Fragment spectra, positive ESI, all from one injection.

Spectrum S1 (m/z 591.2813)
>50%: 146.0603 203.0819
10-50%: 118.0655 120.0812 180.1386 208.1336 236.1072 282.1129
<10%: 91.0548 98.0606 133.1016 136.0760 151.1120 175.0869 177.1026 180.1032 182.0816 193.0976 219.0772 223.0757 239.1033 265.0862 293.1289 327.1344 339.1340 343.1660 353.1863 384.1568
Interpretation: Best ion formula, uncertain: C32H39N4O7+. Confidence 0.54. RT = 4.3 min.
Peak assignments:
- 91.0548 C7H7+
- 98.0606 C5H8NO+
- 118.0655 C8H8N+
- 120.0812 C8H10N+
- 136.0760 C8H10NO+
- 146.0603 C9H8NO+
- 175.0869 C10H11N2O+
- 180.1032 C10H14NO2+
- 180.1386 C11H18NO+
- 182.0816 C9H12NO3+
- 203.0819 C11H11N2O2+
- 208.1336 C12H18NO2+
- 223.0757 C15H11O2+
- 236.1072 C16H14NO+
- 265.0862 C17H13O3+
- 282.1129 C17H16NO3+
- 293.1289 C18H17N2O2+
- 327.1344 C18H19N2O4+
- 343.1660 C19H23N2O4+
- 353.1863 C21H25N2O3+
- 384.1568 C20H22N3O5+

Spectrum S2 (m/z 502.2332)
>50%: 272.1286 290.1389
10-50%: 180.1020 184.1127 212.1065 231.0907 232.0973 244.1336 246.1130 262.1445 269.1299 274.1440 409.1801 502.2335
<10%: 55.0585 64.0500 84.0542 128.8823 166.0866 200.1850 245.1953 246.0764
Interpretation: Formula candidates: C29H32N3O5+, score 0.19. RT = 4.4 min

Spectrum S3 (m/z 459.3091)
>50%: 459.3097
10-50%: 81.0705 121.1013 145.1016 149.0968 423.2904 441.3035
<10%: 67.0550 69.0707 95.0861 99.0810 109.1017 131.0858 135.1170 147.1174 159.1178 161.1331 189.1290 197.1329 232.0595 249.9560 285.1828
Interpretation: Best ion formula, uncertain: C28H43O5+. Confidence 0.56. RT = 4.6 min.
Peak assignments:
- 67.0550 C5H7+
- 69.0707 C5H9+
- 81.0705 C6H9+
- 95.0861 C7H11+
- 99.0810 C6H11O+
- 109.1017 C8H13+
- 121.1013 C9H13+
- 131.0858 C10H11+
- 135.1170 C10H15+
- 145.1016 C11H13+
- 147.1174 C11H15+
- 149.0968 C10H13O+
- 159.1178 C12H15+
- 161.1331 C12H17+
- 197.1329 C15H17+
- 423.2904 C28H39O3+ (loss of 2 H2O)
- 459.3097 precursor

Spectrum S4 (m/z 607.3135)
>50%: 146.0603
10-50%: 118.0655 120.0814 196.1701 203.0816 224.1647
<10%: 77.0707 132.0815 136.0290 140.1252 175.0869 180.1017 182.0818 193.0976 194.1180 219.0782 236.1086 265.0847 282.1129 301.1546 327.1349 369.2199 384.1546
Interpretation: Best ion formula, uncertain: C33H43N4O7+. This spectrum alone may not be enough to confirm it. Confidence 0.53. RT = 4.6 min.
Peak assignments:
- 118.0655 C8H8N+
- 120.0814 C8H10N+
- 146.0603 C9H8NO+
- 175.0869 C10H11N2O+
- 180.1017 C10H14NO2+
- 193.0976 C10H13N2O2+
- 194.1180 C11H16NO2+
- 196.1701 C12H22NO+
- 203.0816 C11H11N2O2+
- 224.1647 C13H22NO2+
- 236.1086 C16H14NO+
- 282.1129 C17H16NO3+
- 384.1546 C20H22N3O5+

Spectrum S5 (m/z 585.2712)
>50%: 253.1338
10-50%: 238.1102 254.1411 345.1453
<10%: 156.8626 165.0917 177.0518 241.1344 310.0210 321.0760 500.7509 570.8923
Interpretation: Likely formula C33H36N4O6 ([M+H]+, ion C33H37N4O6+). Confidence 0.90. RT = 4.7 min.
Chance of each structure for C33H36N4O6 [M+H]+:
- C=CC1=C(C)C(=Cc2[nH]c(Cc3[nH]c(C=C4NC(=O)C(C)=C4CCC(=O)O)c(CCC(=O)O)c3C)c(C)c2C=C)NC1=O (0.14)
- C=CC1=C(C)C(=O)NC1=Cc1[nH]c(Cc2[nH]c(C=C3NC(=O)C(C)=C3CCC(=O)O)c(CCC(=O)O)c2C)c(C=C)c1C (0.07)
- C=C=c1c(C)c(O)[nH]c1=Cc1[nH]c(Cc2[nH]c(C=c3[nH]c(O)c(C)c3=CCC(=O)O)c(CCC(=O)O)c2C)c(C)c1C=C (0.04)
- other (0.75)
Peak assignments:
- 165.0917 C10H13O2+
- 177.0518 C5H9N2O5+
- 238.1102 C15H14N2O+•
- 241.1344 C15H17N2O+
- 253.1338 C16H17N2O+
- 254.1411 C16H18N2O+•
- 321.0760 C19H13O5+
- 345.1453 C18H21N2O5+

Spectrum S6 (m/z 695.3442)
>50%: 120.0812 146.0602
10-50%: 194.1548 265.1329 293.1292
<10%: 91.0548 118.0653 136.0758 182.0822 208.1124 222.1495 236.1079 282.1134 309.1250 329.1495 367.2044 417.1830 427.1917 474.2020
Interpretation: Fragments with one fitting formula: 120.0812 C8H10N+, 118.0653 C8H8N+, 91.0548 C7H7+. Possible markers: 120.0812 (phenylalanine immonium). RT = 4.8 min

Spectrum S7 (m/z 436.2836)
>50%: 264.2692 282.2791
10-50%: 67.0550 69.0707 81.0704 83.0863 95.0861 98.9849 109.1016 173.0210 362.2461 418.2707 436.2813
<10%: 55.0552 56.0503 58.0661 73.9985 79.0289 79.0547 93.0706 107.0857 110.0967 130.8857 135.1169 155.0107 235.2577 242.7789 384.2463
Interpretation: Likely the lipid LPE O-16:2 (C21H42NO6P, [M+H]+). Confidence 0.74. RT = 5.0 min.
Peak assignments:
- 55.0552 C4H7+
- 56.0503 C3H6N+
- 58.0661 C3H8N+
- 67.0550 C5H7+
- 69.0707 C5H9+
- 79.0547 C6H7+
- 81.0704 C6H9+
- 83.0863 C6H11+
- 93.0706 C7H9+
- 95.0861 C7H11+
- 98.9849 H4O4P+
- 107.0857 C8H11+
- 109.1016 C8H13+
- 110.0967 C7H12N+
- 135.1169 C10H15+
- 155.0107 C3H8O5P+
- 173.0210 C3H10O6P+
- 264.2692 C18H34N+
- 282.2791 C18H36NO+
- 362.2461 C18H37NO4P+ (loss of C3H6O2)
- 436.2813 precursor

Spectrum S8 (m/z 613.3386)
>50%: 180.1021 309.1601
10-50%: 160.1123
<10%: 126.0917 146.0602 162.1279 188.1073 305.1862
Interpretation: Fragments with one fitting formula: 162.1279 C11H16N+, 160.1123 C11H14N+. RT = 5.0 min

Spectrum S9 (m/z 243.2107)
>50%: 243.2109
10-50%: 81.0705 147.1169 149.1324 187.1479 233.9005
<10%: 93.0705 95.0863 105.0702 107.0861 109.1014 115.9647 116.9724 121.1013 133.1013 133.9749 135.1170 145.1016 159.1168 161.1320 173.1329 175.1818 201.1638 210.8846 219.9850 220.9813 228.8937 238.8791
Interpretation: The ion is C18H27+. A better scan would help confirm this. Confidence 0.97. RT = 6.0 min.
Peak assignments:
- 81.0705 C6H9+
- 93.0705 C7H9+
- 95.0863 C7H11+
- 105.0702 C8H9+
- 107.0861 C8H11+
- 109.1014 C8H13+
- 121.1013 C9H13+
- 133.1013 C10H13+
- 135.1170 C10H15+
- 145.1016 C11H13+ (loss of C7H14)
- 147.1169 C11H15+ (loss of C7H12)
- 149.1324 C11H17+ (loss of C7H10)
- 159.1168 C12H15+ (loss of C6H12)
- 161.1320 C12H17+ (loss of C6H10)
- 173.1329 C13H17+ (loss of C5H10)
- 187.1479 C14H19+ (loss of C4H8)
- 201.1638 C15H21+ (loss of C3H6)
- 243.2109 precursor

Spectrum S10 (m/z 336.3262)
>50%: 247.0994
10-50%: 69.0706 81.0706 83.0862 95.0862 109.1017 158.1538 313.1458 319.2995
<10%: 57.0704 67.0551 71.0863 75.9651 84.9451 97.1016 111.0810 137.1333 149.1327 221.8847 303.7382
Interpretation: Best ion formula, uncertain: C22H42NO+. Confidence 0.76. RT = 6.1 min.
Peak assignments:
- 57.0704 C4H9+
- 67.0551 C5H7+
- 69.0706 C5H9+
- 71.0863 C5H11+
- 81.0706 C6H9+
- 83.0862 C6H11+
- 95.0862 C7H11+
- 97.1016 C7H13+
- 109.1017 C8H13+
- 111.0810 C7H11O+
- 137.1333 C10H17+
- 149.1327 C11H17+
- 158.1538 C9H20NO+
- 319.2995 C22H39O+ (loss of NH3)

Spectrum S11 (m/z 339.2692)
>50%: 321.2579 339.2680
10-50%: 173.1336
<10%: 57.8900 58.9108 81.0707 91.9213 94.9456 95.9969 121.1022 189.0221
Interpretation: Formula candidates: C24H35O+, score 0.94. Under C24H35O+: fragment formulas: 321.2579 C24H33+, 173.1336 C13H17+, 121.1022 C9H13+, 81.0707 C6H9+. RT = 6.1 min

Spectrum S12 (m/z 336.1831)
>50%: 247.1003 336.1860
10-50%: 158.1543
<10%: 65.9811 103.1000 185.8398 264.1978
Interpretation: Tentatively Hydroxychloroquine, CCN(CCO)CCCC(C)Nc1ccnc2cc(Cl)ccc12 (C18H26ClN3O, [M+H]+). Confidence 0.62. RT = 6.4 min.
Chance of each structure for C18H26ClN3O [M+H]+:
- Hydroxychloroquine, CCN(CCO)CCCC(C)Nc1ccnc2cc(Cl)ccc12 (0.62)
- other (0.38)
Peak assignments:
- 158.1543 C9H20NO+
- 247.1003 C14H16ClN2+ (loss of C4H11NO)
- 336.1860 precursor

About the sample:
Species: Homo sapiens
Instrument: Q Exactive
Run details: time: visit T1; clinical group: rheumatoid arthritis; material: feces; method: C18 reverse phase, ESI positive, Q Exactive; extract: methanol-water (1:1); treatment: anti-inflammatory diet
Dataset: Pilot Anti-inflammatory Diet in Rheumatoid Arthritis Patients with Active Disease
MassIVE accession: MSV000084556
